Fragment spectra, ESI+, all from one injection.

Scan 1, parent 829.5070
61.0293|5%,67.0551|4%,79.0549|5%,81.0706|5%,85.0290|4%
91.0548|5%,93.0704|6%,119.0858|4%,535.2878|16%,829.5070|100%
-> Small ions: 119.0858 C9H11+, 93.0704 C7H9+, 91.0548 C7H7+, 85.0290 C4H5O2+. Commonly read as 91.0548 (benzyl or tropylium), though other structures fit. Formula: undetermined. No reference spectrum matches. CE 27.5.

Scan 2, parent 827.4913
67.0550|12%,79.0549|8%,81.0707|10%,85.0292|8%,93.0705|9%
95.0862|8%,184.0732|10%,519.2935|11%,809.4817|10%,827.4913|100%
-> Neutral losses: H2O to 809.4817. Small ions: 95.0862 C7H11+, 93.0705 C7H9+, 79.0549 C6H7+. Formula: undetermined. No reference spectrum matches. CE 27.5.

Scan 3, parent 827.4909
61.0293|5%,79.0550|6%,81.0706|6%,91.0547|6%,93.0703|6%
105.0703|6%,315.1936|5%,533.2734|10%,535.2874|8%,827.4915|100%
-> Small ions: 105.0703 C8H9+, 93.0703 C7H9+, 91.0547 C7H7+. Commonly read as 91.0547 (benzyl or tropylium), though other structures fit. Formula: undetermined. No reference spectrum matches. CE 27.5.

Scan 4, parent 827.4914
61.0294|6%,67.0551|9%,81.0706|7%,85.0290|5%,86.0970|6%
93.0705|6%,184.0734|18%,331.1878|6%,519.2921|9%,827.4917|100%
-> Small ions: 93.0705 C7H9+, 86.0970 C5H12N+, 85.0290 C4H5O2+. Formula: undetermined. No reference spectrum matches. CE 27.5.

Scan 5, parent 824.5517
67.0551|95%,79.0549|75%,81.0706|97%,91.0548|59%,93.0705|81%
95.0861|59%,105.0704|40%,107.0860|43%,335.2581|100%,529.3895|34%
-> Small ions: 107.0860 C8H11+, 105.0704 C8H9+, 95.0861 C7H11+, 93.0705 C7H9+, 91.0548 C7H7+. Commonly read as 91.0548 (benzyl or tropylium), though other structures fit. Formula: undetermined. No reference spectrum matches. CE 27.5.

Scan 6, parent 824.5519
67.0551|57% <C5H7+>,79.0549|56% <C6H7+>,81.0706|55% <C6H9+>,91.0548|68% <C7H7+>,93.0704|63% <C7H9+>
95.0861|54% <C7H11+>,105.0704|56% <C8H9+>,117.0703|34% <C9H9+>,119.0859|44% <C9H11+>,609.4515|100%
-> Tentative composition C45H78NO12+. CE 27.5.

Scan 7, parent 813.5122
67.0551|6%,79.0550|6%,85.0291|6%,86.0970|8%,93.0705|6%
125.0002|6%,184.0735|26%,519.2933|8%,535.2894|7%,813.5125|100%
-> Small ions: 93.0705 C7H9+, 86.0970 C5H12N+. Formula: undetermined. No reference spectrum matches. CE 27.5.

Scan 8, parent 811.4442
67.0550|8% <C5H7+>,73.0291|6% <C3H5O2+>,81.0343|7% <C5H5O+>,81.0704|7% <C6H9+>,85.0291|7% <C4H5O2+>
91.0548|7% <C7H7+>,93.0703|8% <C7H9+>,501.2298|14%,551.2823|7% <C27H44NaO10+>,811.4439|100% <C40H68NaO15+ (precursor)>
-> Tentative composition C40H68NaO15+. CE 27.5.

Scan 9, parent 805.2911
85.0290|9% <C4H5O2+>,145.0648|12% <C10H9O+>,167.0704|100% <C9H11O3+>,173.0598|21% <C11H9O2+>,181.0496|83% <C9H9O4+>
357.1333|11% <C20H21O6+>,385.1281|42% <C21H21O7+>,417.1546|13% <C22H25O8+>,643.2385|27% <C33H39O13+>,805.2933|16% <C39H49O18+ (precursor)>
-> Ion C39H49O18+, likely [M+H]+ of C39H48O18; structure open. Likely class: Lignan glycosides. CE 27.5.

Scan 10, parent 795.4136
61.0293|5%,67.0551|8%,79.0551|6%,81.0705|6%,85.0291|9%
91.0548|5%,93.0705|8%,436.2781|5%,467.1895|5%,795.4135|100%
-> Small ions: 93.0705 C7H9+, 91.0548 C7H7+, 81.0705 C6H9+. Commonly read as 91.0548 (benzyl or tropylium), though other structures fit. Formula: undetermined. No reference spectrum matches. CE 27.5.

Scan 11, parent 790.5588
60.0817|7% <C3H10N+>,71.0738|4%,86.0971|31% <C5H12N+>,98.9846|4%,104.1074|3%
125.0001|22% <C2H6O4P+>,184.0734|100% <C5H15NO4P+>,185.0770|3%,772.5479|5%,790.5620|3% <C42H81NO10P+ (precursor)>
-> A weak lead: PC 34:2;O2, C42H80NO10P, [M+H]+. CE 27.5.

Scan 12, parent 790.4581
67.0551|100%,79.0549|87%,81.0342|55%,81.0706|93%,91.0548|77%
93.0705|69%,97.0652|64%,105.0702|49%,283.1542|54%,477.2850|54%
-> Small ions: 105.0702 C8H9+, 97.0652 C6H9O+, 93.0705 C7H9+, 91.0548 C7H7+. Commonly read as 91.0548 (benzyl or tropylium), though other structures fit. Formula: undetermined. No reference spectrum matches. CE 27.5.

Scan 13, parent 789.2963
123.0444|5% <C7H7O2+>,145.0650|2%,167.0704|100% <C9H11O3+>,173.0598|4% <C11H9O2+>,181.0497|9% <C9H9O4+>
193.0863|3%,211.0968|4% <C11H15O4+>,417.1546|5% <C22H25O8+>,627.2438|16% <C33H39O12+>,789.2978|3% <C39H49O17+ (precursor)>
-> Ion C39H49O17+, likely [M+H]+ of C39H48O17; structure open. Likely class: Lignan glycosides. CE 27.5.

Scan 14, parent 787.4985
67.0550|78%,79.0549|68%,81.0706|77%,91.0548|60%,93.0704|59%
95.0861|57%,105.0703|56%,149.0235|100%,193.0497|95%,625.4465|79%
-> Neutral losses: C6H10O5 to 625.4465. Small ions: 105.0703 C8H9+, 95.0861 C7H11+, 93.0704 C7H9+, 91.0548 C7H7+. Commonly read as 91.0548 (benzyl or tropylium), though other structures fit. Formula: undetermined. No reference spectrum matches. CE 27.5.

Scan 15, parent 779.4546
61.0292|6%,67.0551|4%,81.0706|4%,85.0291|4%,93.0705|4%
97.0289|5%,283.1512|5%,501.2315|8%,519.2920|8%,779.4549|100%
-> Small ions: 97.0289 C5H5O2+, 93.0705 C7H9+. Formula: undetermined. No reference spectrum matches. CE 27.5.

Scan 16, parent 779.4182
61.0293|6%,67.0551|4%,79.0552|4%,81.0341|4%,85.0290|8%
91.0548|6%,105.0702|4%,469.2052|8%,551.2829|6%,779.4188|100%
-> Small ions: 105.0702 C8H9+, 91.0548 C7H7+, 85.0290 C4H5O2+, 81.0341 C5H5O+. Commonly read as 91.0548 (benzyl or tropylium), though other structures fit. Formula: undetermined. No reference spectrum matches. CE 27.5.

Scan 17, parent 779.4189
61.0293|9% <C2H5O2+>,79.0550|7% <C6H7+>,85.0291|10% <C4H5O2+>,301.0895|7% <C11H18NaO8+>,465.2093|11% <C22H34NaO9+>
469.2048|22% <C21H34NaO10+>,525.2308|9% <C24H38NaO11+>,693.3457|100% <C34H54NaO13+ loss of C5H10O>,761.4089|13% <C39H62NaO13+ loss of H2O>,779.4180|67% <C39H64NaO14+ (precursor)>
-> Ion C39H64NaO14+, likely [M+Na]+ of C39H64O14; structure open. CE 27.5.

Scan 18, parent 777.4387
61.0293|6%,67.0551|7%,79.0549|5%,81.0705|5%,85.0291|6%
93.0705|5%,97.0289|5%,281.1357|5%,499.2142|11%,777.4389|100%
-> Small ions: 97.0289 C5H5O2+, 93.0705 C7H9+, 81.0705 C6H9+. Formula: undetermined. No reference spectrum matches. CE 27.5.

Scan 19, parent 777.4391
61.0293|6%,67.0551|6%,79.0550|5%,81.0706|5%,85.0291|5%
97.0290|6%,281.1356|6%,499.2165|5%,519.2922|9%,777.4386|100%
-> Small ions: 97.0290 C5H5O2+. Formula: undetermined. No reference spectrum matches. CE 27.5.

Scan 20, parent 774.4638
67.0551|90% <C5H7+>,79.0550|80% <C6H7+>,81.0342|92% <C5H5O+>,81.0706|100% <C6H9+>,91.0549|88% <C7H7+>
93.0705|75% <C7H9+>,105.0704|63% <C8H9+>,211.1330|83% <C12H19O3+>,285.1697|81% <C15H25O5+>,479.3006|66% <C27H43O7+>
-> Ion C39H68NO14+, likely [M+NH4]+ of C39H64O14; structure open. CE 27.5.

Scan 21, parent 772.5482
60.0816|7% <C3H10N+>,71.0738|3%,86.0971|30% <C5H12N+>,98.9846|3%,104.1074|3%
125.0001|19% <C2H6O4P+>,184.0734|100% <C5H15NO4P+>,772.5469|6% <C42H79NO9P+ (precursor)>
-> Likely the lipid PC 34:3;O (C42H78NO9P, [M+H]+). CE 27.5.

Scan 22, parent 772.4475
67.0551|89% <C5H7+>,79.0549|100% <C6H7+>,81.0706|100% <C6H9+>,91.0548|76% <C7H7+>,93.0704|80% <C7H9+>
105.0703|60% <C8H9+>,283.1539|93% <C15H23O5+>,291.1955|58% <C18H27O3+>,477.2845|74% <C27H41O7+>,557.3482|59%
-> Ion C39H66NO14+, likely [M+NH4]+ of C39H62O14; structure open. CE 27.5.

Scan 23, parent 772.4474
67.0550|43% <C5H7+>,79.0549|49% <C6H7+>,81.0705|56% <C6H9+>,91.0548|41% <C7H7+>,93.0704|57% <C7H9+>
105.0703|32% <C8H9+>,107.0859|35% <C8H11+>,269.1748|30% <C15H25O4+>,283.1538|72% <C15H23O5+>,477.2847|100% <C27H41O7+>
-> Ion C39H66NO14+, likely [M+NH4]+ of C39H62O14; structure open. CE 27.5.

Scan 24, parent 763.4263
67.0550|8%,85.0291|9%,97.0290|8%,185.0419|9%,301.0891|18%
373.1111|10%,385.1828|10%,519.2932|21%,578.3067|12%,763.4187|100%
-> Small ions: 97.0290 C5H5O2+. Formula: undetermined. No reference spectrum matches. CE 27.5.

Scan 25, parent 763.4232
61.0293|5% <C2H5O2+>,73.0292|4% <C3H5O2+>,79.0549|4% <C6H7+>,81.0342|4% <C5H5O+>,85.0291|6% <C4H5O2+>
91.0547|5% <C7H7+>,97.0288|5% <C5H5O2+>,469.2046|11% <C21H34NaO10+>,535.2887|4% <C27H44NaO9+>,763.4233|100% <C39H64NaO13+ (precursor)>
-> Tentative composition C39H64NaO13+. CE 27.5.

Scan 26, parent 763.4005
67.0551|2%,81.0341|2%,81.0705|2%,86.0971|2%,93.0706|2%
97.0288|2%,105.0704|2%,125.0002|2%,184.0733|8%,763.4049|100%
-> Small ions: 105.0704 C8H9+, 97.0288 C5H5O2+, 86.0971 C5H12N+, 81.0705 C6H9+, 81.0341 C5H5O+. Formula: undetermined. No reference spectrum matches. CE 27.5.

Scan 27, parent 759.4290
67.0552|7% <C5H7+>,79.0550|9% <C6H7+>,81.0707|7% <C6H9+>,85.0291|5% <C4H5O2+>,91.0549|6% <C7H7+>
93.0706|8% <C7H9+>,95.0862|5% <C7H11+>,465.2097|11% <C22H34NaO9+>,535.2880|7% <C27H44NaO9+>,759.4294|100% <C40H64NaO12+ (precursor)>
-> Ion C40H64NaO12+, likely [M+Na]+ of C40H64O12; structure open. CE 27.5.
Possible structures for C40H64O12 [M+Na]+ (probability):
- 10% Nonactin, CC1CC2CCC(O2)C(C)C(=O)OC(C)CC2CCC(O2)C(C)C(=O)OC(C)CC2CCC(O2)C(C)C(=O)OC(C)CC2CCC(O2)C(C)C(=O)O1
- 90% none of these

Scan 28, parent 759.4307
71.0499|39% <C4H7O+>,85.0290|57% <C4H5O2+>,129.0548|12% <C6H9O3+>,143.0857|12% <C11H11+>,183.1168|24% <C14H15+>
185.1324|21% <C14H17+>,197.1327|12% <C15H17+>,433.3105|11% <C30H41O2+>,451.3209|13% <C30H43O3+>,759.4318|100% <C42H63O12+ (precursor)>
-> Tentative composition C42H63O12+. CE 27.5.

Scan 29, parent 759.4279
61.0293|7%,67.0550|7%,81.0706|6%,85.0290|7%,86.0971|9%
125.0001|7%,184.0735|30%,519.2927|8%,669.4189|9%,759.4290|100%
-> Small ions: 86.0971 C5H12N+, 85.0290 C4H5O2+. Formula: undetermined. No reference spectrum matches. CE 27.5.

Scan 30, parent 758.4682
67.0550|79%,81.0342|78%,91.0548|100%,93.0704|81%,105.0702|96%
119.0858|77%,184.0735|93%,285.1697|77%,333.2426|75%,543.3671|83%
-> Small ions: 119.0858 C9H11+, 105.0702 C8H9+, 93.0704 C7H9+, 91.0548 C7H7+. Commonly read as 91.0548 (benzyl or tropylium), though other structures fit. Formula: undetermined. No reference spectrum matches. CE 27.5.

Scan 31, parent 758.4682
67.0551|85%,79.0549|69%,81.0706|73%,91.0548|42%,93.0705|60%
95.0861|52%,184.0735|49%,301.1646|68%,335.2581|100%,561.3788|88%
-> Small ions: 95.0861 C7H11+, 93.0705 C7H9+, 91.0548 C7H7+. Commonly read as 91.0548 (benzyl or tropylium), though other structures fit. Formula: undetermined. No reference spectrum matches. CE 27.5.

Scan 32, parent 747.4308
71.0500|65% <C4H7O+>,85.0291|100% <C4H5O2+>,129.0549|26% <C6H9O3+>,159.1171|28% <C12H15+>,183.1170|24% <C14H15+>
201.1275|56% <C14H17O+>,247.1330|35% <C15H19O3+>,261.1489|26% <C16H21O3+>,405.3152|27% <C29H41O+>,747.4310|23% <C41H63O12+ (precursor)>
-> Ion C41H63O12+, likely [M+H]+ of C41H62O12; structure open. CE 27.5.

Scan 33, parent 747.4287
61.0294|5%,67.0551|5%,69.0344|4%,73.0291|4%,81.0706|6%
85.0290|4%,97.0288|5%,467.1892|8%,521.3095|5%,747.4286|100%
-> Small ions: 97.0288 C5H5O2+, 85.0290 C4H5O2+. Formula: undetermined. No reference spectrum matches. CE 27.5.

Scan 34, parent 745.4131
61.0293|8% <C2H5O2+>,67.0551|6% <C5H7+>,73.0292|5% <C3H5O2+>,79.0549|5% <C6H7+>,81.0706|5% <C6H9+>
85.0291|7% <C4H5O2+>,93.0705|5% <C7H9+>,97.0290|7% <C5H5O2+>,519.2936|11% <C27H44NaO8+>,745.4135|100% <C39H62NaO12+ (precursor)>
-> Ion C39H62NaO12+, likely [M+Na]+ of C39H62O12; structure open. CE 27.5.

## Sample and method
Source given for the study: Ilex latifolia
Instrument: Q Exactive
Dataset: Reference metabolome of Ilex latifolia, several tissues, redundant spectra removed
